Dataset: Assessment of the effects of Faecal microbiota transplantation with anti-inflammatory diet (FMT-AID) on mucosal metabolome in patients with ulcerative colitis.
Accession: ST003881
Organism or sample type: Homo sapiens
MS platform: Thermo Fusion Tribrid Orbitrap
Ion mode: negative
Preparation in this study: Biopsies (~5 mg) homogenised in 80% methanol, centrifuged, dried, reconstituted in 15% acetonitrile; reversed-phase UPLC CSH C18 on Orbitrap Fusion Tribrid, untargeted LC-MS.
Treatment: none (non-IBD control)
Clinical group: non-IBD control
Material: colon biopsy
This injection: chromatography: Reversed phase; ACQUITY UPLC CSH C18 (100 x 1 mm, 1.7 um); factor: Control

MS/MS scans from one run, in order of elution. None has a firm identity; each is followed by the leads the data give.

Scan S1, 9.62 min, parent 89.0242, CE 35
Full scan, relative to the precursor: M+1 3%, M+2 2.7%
59.014		2 <C2H3O2- (loss of CH2O)>,
71.013		3 <C3H3O2- (loss of H2O)>,
73.051		2,
73.061		2,
89.024		100 <C3H5O3- (precursor)>
Which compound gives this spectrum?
Ion C3H5O3-, likely [M-H]- of C3H6O3; structure open.
Chance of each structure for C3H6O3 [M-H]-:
- Glyceraldehyde, O=CC(O)CO (0.18)
- something else (0.82)

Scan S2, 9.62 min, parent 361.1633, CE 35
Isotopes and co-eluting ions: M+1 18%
57.974		3,
67.015		3,
71.013		19 <C3H3O2->,
79.957		5,
93.996		4,
99.008		4 <C4H3O3->,
102.902		3,
105.890		4,
136.042		4,
136.089		20 <C9H12O-•>,
139.903		4,
140.011		4,
192.115		13 <C12H16O2-•>,
193.159		38 <C13H21O- (loss of C5H5NaO5)>,
220.147		33 <C14H20O2-•>,
221.154		95 <C14H21O2- (loss of C4H5NaO4)>,
236.105		100 <C13H16O4-•>,
246.734		4,
249.186		7 <C16H25O2- (loss of C2HNaO4)>,
293.176		51 <C17H25O4- (loss of CHNaO2)>,
337.334		4,
347.801		4,
361.163		11 <C18H26NaO6- (precursor)>
What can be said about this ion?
[M-H+HCOONa]- of C17H26O4; best candidate, uncertain: CC(C)(C)C1=CC(O)(CCC(=O)O)C=C(C(C)(C)C)C1=O. This ion alone may not settle the call.

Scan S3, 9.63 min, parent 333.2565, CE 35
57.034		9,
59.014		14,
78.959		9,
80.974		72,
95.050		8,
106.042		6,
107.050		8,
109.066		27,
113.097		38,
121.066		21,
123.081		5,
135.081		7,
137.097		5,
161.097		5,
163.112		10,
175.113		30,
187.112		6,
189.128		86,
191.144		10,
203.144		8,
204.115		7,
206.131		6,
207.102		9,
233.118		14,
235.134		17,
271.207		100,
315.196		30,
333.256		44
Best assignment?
Tentative composition C18H38O3P-. The spectrum may be mixed.

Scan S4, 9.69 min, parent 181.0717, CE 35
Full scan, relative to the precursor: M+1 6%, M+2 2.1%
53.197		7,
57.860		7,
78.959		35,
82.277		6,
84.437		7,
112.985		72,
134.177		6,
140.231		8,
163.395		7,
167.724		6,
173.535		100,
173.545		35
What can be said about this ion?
Tentative composition C6H13O6-. Much of the strong signal is not assigned to this ion.

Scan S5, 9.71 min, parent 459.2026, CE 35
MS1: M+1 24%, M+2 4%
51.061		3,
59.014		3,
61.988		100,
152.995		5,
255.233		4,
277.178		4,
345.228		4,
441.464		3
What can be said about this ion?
Tentative composition C25H31O8-. A better scan would help confirm this. Much of the strong signal is not assigned to this ion.

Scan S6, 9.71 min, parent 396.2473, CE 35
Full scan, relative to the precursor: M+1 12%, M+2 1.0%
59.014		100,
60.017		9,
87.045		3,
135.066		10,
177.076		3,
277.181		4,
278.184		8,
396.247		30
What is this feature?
[M-H]- of C22H36O6; best candidate, uncertain: CC(C)(C)c1cc(CCC(=O)OCC(CO)(CO)CO)cc(C(C)(C)C)c1O. The selected precursor is its M+1 isotope peak.

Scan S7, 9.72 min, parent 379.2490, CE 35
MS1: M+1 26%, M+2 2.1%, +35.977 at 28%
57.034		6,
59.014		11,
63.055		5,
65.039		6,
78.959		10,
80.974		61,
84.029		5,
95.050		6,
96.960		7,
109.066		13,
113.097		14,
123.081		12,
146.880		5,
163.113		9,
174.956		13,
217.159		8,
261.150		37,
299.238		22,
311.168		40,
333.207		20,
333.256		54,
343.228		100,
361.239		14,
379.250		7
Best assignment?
Likely 20-ethyl Prostaglandin E2, CCCCCCCC(O)C=CC1C(O)CC(=O)C1CC=CCCCC(=O)O or a close isomer (C22H36O5, [M-H]-).

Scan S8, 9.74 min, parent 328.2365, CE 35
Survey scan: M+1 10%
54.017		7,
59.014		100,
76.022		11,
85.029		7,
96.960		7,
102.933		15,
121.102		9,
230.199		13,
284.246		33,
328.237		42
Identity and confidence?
[M-H]- of FA 22:6, C22H32O2. The selected precursor is its M+1 isotope peak.

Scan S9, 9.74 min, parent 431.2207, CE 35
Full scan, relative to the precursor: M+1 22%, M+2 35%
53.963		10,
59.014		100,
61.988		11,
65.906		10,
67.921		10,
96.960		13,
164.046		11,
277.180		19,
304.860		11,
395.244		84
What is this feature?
The ion is C22H36ClO6-.

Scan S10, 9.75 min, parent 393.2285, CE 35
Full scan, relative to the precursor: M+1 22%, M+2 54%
55.981		4,
57.889		4,
69.034		4 <C4H5O->,
78.959		8,
123.034		4,
144.092		4,
155.149		4,
160.899		4,
183.012		7,
231.175		9 <C16H23O- (loss of C6H10O5)>,
255.233		8,
257.155		100 <C17H21O2- (loss of C5H12O4)>,
270.125		4,
292.209		4,
325.184		36,
393.228		78 <C22H33O6- (precursor)>
What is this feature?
Ion C22H33O6-, likely [M-H]- of C22H34O6; structure open.
Chance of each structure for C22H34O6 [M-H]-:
- CC(C)(C)c1cc(C=CC(=O)OCC(CO)(CO)CO)cc(C(C)(C)C)c1O (in silico) (0.20)
- something else (0.80)

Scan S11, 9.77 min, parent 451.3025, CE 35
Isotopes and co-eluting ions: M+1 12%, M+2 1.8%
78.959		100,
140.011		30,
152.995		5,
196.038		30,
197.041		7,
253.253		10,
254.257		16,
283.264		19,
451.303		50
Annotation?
Likely the lipid LPE O-17:1 (C22H46NO6P, [M-H]-). The selected precursor is its M+1 isotope peak.

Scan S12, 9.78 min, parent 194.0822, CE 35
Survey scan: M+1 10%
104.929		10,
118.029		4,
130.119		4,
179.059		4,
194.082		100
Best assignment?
Tentative composition C10H12NO3-.

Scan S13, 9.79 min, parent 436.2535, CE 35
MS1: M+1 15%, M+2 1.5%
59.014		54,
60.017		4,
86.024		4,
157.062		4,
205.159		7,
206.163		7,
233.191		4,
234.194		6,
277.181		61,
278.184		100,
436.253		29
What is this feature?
Ion C23H35N2O6-, likely [M-H]- of C23H36N2O6; structure open. Class: Carboxylic acids and derivatives. The selected precursor is its M+1 isotope peak.

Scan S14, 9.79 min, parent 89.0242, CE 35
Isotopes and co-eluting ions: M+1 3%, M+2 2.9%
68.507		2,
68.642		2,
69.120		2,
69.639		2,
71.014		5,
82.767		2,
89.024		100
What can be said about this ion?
The ion is C3H5O3-. A better scan would help confirm this.

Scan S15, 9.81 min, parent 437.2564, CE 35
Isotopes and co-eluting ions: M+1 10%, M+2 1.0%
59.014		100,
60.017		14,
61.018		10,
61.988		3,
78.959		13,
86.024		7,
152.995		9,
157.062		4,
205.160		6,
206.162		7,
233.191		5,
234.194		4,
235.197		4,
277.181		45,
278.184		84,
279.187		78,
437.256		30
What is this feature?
Unknown.

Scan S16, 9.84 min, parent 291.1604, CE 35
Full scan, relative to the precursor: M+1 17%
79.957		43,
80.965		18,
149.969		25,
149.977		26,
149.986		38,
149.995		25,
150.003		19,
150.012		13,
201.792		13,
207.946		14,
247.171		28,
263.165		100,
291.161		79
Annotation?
Tentative composition C17H23O4-. A better scan would help confirm this.

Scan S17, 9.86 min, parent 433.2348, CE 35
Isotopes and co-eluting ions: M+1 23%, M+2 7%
60.045		3 <C2H6NO->,
78.959		5,
86.024		19 <C3H4NO2->,
88.040		19 <C3H6NO2->,
152.996		5,
160.976		7,
175.072		40 <C6H11N2O4->,
175.113		3 <C12H15O->,
231.175		75 <C16H23O->,
257.154		67 <C17H21O2- (loss of C6H12N2O4)>,
275.165		19 <C17H23O3- (loss of C6H10N2O3)>,
346.202		3 <C20H28NO4- (loss of C3H5NO2)>,
390.239		4,
433.234		100 <C23H33N2O6- (precursor)>
Which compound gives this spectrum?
Tentative composition C23H33N2O6-.

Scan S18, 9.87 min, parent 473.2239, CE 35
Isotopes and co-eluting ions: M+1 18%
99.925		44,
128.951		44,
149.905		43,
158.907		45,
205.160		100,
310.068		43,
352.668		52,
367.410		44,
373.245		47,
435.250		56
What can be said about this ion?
Tentative composition C23H36ClN2O6-. The selected precursor is its M+2 isotope peak.

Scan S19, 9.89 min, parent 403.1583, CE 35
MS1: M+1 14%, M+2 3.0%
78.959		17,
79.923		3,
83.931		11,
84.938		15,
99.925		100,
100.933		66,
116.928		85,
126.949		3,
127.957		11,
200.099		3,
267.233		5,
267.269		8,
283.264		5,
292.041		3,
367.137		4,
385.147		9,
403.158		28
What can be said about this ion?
Reads as iron adduct ion (FeC18H34NO3Cl-).
